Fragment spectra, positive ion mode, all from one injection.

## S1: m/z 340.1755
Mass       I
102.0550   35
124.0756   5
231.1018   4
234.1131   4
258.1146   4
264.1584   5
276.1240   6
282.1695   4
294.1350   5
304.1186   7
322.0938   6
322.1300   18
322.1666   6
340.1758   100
Ion formula probably C17H26NO6+. A better scan would help confirm this. tR 3.4 min.
Peak assignments: 340.1758 = C17H26NO6+ (precursor); 282.1695 = C15H24NO4+ (C2H2O2 lost); 276.1240 = C15H18NO4+ (C2H8O2 lost); 234.1131 = C13H16NO3+ (C4H10O3 lost); 231.1018 = C14H15O3+ (C3H11NO3 lost)

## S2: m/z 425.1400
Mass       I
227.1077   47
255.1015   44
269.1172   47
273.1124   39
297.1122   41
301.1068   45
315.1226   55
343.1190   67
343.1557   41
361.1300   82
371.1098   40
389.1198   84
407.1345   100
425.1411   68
Probably not a sample metabolite as such: calcium adduct ion, CaC15H31NO8S+. tR 3.7 min.

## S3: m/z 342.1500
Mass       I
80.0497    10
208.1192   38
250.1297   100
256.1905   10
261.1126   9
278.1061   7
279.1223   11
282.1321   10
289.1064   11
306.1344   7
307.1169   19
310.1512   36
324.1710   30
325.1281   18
By mass alone: 80.0497 C5H6N+. No confident formula. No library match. tR 3.9 min.

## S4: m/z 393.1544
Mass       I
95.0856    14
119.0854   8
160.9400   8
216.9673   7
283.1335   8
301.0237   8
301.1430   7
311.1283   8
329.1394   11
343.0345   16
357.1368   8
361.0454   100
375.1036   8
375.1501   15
Ion formula probably C20H25O8+. Some main peaks are unassigned, so the spectrum may be mixed. tR 3.8 min.

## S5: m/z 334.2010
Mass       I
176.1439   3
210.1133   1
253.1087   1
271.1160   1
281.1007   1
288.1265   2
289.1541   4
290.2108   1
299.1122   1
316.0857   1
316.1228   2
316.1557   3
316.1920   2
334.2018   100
Ion formula probably C19H28NO4+. A better scan would help confirm this. tR 3.5 min.

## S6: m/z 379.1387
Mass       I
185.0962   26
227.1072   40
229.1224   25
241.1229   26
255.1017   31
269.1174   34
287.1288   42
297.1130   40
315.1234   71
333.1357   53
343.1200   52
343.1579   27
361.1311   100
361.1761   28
Losses from the precursor: CH2O2 + H2O to 315.1234. No confident formula. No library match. tR 3.6 min.

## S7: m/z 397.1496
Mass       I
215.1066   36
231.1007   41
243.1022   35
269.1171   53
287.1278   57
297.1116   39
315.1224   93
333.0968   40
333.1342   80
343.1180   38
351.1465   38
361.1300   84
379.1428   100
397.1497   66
Likely formula C19H24O9 ([M+H]+, ion C19H25O9+). tR 3.8 min.
Peak assignments: 397.1497 = C19H25O9+ (precursor); 343.1180 = C19H19O6+ (3 H2O lost); 333.1342 = C18H21O6+ (CH2O2 + H2O lost); 333.0968 = C17H17O7+ (C2H8O2 lost); 315.1224 = C18H19O5+ (CH6O4 lost); 297.1116 = C18H17O4+ (CH8O5 lost); 287.1278 = C17H19O4+ (C2H6O5 lost); 269.1171 = C17H17O3+ (C2H8O6 lost); 243.1022 = C15H15O3+ (C4H10O6 lost); 215.1066 = C14H15O2+ (C5H10O7 lost)

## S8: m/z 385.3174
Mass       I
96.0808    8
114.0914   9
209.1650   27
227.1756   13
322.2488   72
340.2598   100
Losses from the precursor: C2H7N to 340.2598. Tentative formulas, best first: C20H41N4O3+ 0.66. Top candidate: [M+H]+ of C20H40N4O3. Assuming C20H41N4O3+: peaks explained: 340.2598 C18H34N3O3+, 322.2488 C18H32N3O2+, 227.1756 C12H23N2O2+, 209.1650 C12H21N2O+, 114.0914 C6H12NO+, 96.0808 C6H10N+. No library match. tR 3.6 min.

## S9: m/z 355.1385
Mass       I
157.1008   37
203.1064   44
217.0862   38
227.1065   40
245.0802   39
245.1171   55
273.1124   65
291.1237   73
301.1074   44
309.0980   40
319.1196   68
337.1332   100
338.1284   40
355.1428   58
Losses from the precursor: C2H6O to 309.0980, 3 H2O to 301.1074, CH2O2 + H2O to 291.1237. By mass alone: 157.1008 C12H13+. No confident formula. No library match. tR 3.6 min.

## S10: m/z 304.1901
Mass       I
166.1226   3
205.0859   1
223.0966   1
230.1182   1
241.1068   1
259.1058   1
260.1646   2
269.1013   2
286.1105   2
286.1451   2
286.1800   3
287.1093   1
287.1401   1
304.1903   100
Losses from the precursor: H2O to 286.1800. Tentative formulas, best first: C18H26NO3+ 0.89. Top candidate: [M+H]+ of C18H25NO3. Assuming C18H26NO3+: assigned ions: 286.1800 C18H24NO2+, 260.1646 C16H22NO2+, 230.1182 C14H16NO2+, 205.0859 C12H13O3+, 166.1226 C10H16NO+. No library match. tR 3.7 min.

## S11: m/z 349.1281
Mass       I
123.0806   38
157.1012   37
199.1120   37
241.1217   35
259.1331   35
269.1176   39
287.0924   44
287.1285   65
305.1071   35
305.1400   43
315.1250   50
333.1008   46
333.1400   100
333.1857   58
Likely formula C18H20O7 ([M+H]+, ion C18H21O7+). tR 3.6 min.
Peak assignments: 287.1285 = C17H19O4+ (CH2O3 lost); 287.0924 = C16H15O5+ (C2H6O2 lost); 269.1176 = C17H17O3+ (CH4O4 lost); 259.1331 = C16H19O3+ (C2H2O4 lost); 241.1217 = C16H17O2+ (C2H4O5 lost); 199.1120 = C14H15O+ (C4H6O6 lost); 157.1012 = C12H13+ (C6H8O7 lost); 123.0806 = C8H11O+

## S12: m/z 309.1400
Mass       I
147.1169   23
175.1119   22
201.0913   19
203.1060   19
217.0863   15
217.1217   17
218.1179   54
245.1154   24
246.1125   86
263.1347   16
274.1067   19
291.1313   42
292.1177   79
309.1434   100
Losses from the precursor: CH2O2 to 263.1347. No confident formula. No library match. tR 3.8 min.

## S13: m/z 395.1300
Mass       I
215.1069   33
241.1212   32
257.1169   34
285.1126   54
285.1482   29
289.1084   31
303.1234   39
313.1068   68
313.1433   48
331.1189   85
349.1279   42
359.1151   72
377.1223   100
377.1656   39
No confident formula. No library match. tR 3.7 min.

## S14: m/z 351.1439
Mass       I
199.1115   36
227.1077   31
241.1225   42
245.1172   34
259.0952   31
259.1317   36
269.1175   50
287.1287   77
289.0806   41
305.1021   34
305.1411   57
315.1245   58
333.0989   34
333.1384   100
Losses from the precursor: C2H6O to 305.1021, CH2O2 + H2O to 287.1287. No confident formula. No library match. tR 3.8 min.

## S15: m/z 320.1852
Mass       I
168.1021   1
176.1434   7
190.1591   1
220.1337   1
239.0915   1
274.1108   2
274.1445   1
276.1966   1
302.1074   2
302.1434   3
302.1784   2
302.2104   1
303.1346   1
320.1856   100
Likely formula C18H25NO4 ([M+H]+, ion C18H26NO4+). tR 3.3 min.

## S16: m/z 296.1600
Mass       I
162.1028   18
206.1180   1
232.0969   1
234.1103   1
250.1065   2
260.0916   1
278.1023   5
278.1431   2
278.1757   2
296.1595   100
Ion formula probably C14H22N3O4+. Another ion of the same compound would help confirm this. tR 3.5 min.
Peak assignments: 296.1595 = C14H22N3O4+ (precursor); 232.0969 = C13H14NO3+ (CH8N2O lost); 206.1180 = C12H16NO2+ (C2H6N2O2 lost); 162.1028 = C9H12N3+ (C5H10O4 lost)

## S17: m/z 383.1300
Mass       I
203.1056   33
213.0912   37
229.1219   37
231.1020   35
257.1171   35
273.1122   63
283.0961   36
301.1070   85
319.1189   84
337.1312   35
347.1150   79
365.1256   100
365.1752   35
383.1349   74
Probably not a sample metabolite as such: calcium adduct ion, CaC18H28O4Cl+. tR 3.4 min.

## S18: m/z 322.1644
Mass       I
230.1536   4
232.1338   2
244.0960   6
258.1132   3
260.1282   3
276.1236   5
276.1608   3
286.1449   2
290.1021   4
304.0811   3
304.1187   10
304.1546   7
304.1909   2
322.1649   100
Likely formula C17H23NO5 ([M+H]+, ion C17H24NO5+). tR 3.2 min.
Peak assignments: 322.1649 = C17H24NO5+ (precursor); 304.1546 = C17H22NO4+ (H2O lost); 286.1449 = C17H20NO3+ (2 H2O lost); 276.1236 = C15H18NO4+ (C2H6O lost); 260.1282 = C15H18NO3+ (C2H6O2 lost); 258.1132 = C15H16NO3+ (C2H8O2 lost); 244.0960 = C14H14NO3+ (C3H10O2 lost); 232.1338 = C14H18NO2+ (C3H6O3 lost); 230.1536 = C15H20NO+ (C2H4O4 lost)

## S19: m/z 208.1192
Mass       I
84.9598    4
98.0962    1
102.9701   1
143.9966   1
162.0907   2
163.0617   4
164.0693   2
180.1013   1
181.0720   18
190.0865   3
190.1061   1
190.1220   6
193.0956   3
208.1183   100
Ion formula probably C9H14N5O+. This spectrum alone may not be enough to confirm it. tR 3.4 min.

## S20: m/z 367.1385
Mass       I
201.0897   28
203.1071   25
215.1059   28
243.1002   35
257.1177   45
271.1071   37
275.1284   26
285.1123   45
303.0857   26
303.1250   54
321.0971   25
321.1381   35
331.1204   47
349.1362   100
Losses from the precursor: C2H6O to 321.0971. No confident formula. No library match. tR 3.3 min.

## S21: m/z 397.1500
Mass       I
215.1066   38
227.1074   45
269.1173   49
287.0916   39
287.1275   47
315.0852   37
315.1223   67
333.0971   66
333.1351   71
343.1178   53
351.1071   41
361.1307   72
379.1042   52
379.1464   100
Losses from the precursor: 3 H2O to 343.1178, CH2O2 + H2O to 333.1351. No confident formula. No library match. tR 3.3 min.

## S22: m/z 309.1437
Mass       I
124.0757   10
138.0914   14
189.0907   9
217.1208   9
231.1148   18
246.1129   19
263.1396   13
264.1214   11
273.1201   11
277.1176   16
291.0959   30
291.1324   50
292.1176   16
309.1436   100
Composition C15H21N2O5+; not identified further. A better scan would help confirm this. tR 3.3 min.
Peak assignments: 309.1436 = C15H21N2O5+ (precursor); 292.1176 = C15H18NO5+ (NH3 lost); 277.1176 = C14H17N2O4+ (CH4O lost); 263.1396 = C14H19N2O3+ (CH2O2 lost); 246.1129 = C14H16NO3+ (CH5NO2 lost); 189.0907 = C12H13O2+ (C3H8N2O3 lost); 138.0914 = C8H12NO+ (C7H9NO4 lost); 124.0757 = C7H10NO+ (C8H11NO4 lost)

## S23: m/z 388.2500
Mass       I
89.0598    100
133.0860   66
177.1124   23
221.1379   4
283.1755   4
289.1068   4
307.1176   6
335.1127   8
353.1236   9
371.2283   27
By mass alone: 133.0860 C6H13O3+, 89.0598 C4H9O2+. Often a marker: 133.0860 (polyethylene glycol unit), 89.0598 (polyethylene glycol unit); isomers are possible. Tentative formulas, best first: C20H38NO4S+ 0.11. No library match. tR 3.5 min.

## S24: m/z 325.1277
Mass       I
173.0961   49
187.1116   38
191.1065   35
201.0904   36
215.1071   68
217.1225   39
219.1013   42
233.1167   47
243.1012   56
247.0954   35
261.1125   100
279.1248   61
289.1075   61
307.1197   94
Losses from the precursor: 2 H2O to 289.1075, CH2O2 + H2O to 261.1125. No confident formula. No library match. tR 3.9 min.

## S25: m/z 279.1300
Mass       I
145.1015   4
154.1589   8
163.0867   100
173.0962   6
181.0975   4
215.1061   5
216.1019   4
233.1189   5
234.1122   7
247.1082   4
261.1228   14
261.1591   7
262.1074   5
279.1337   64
By mass alone: 154.1589 C10H20N+. Tentative formulas, best first: C9H19N4O6+ 0.10. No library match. tR 3.4 min.

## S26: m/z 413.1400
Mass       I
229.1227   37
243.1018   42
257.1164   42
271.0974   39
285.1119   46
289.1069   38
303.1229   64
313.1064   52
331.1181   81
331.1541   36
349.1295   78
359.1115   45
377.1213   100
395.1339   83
Probably not a sample metabolite as such: calcium adduct ion, CaC14H31NO8S+. A better scan would help confirm this. tR 3.7 min.

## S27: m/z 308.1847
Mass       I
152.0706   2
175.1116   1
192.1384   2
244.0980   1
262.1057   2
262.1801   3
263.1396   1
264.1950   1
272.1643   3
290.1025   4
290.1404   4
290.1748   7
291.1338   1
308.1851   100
Ion formula probably C17H26NO4+. tR 3.4 min.
Peak assignments: 308.1851 = C17H26NO4+ (precursor); 290.1748 = C17H24NO3+ (H2O lost); 272.1643 = C17H22NO2+ (2 H2O lost); 264.1950 = C16H26NO2+ (CO2 lost); 262.1801 = C16H24NO2+ (CH2O2 lost); 192.1384 = C12H18NO+ (C5H8O3 lost); 175.1116 = C12H15O+ (C5H11NO3 lost); 152.0706 = C8H10NO2+ (C9H16O2 lost)

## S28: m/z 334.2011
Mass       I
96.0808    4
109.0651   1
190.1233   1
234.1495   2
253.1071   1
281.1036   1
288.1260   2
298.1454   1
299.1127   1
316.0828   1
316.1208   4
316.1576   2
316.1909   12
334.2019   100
Likely formula C19H27NO4 ([M+H]+, ion C19H28NO4+). tR 3.8 min.
Peak assignments: 334.2019 = C19H28NO4+ (precursor); 316.1909 = C19H26NO3+ (H2O lost); 234.1495 = C14H20NO2+ (C5H8O2 lost); 190.1233 = C12H16NO+ (C7H12O3 lost); 109.0651 = C7H9O+; 96.0808 = C6H10N+

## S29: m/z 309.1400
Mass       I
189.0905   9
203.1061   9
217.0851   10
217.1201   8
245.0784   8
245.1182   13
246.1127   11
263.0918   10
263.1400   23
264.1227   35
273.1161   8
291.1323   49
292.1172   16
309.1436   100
Probably not a sample metabolite as such: calcium adduct ion, CaC10H27N3O3S+. tR 3.4 min.

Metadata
Source given for the study: environmental samples
Instrument: Q Exactive
Run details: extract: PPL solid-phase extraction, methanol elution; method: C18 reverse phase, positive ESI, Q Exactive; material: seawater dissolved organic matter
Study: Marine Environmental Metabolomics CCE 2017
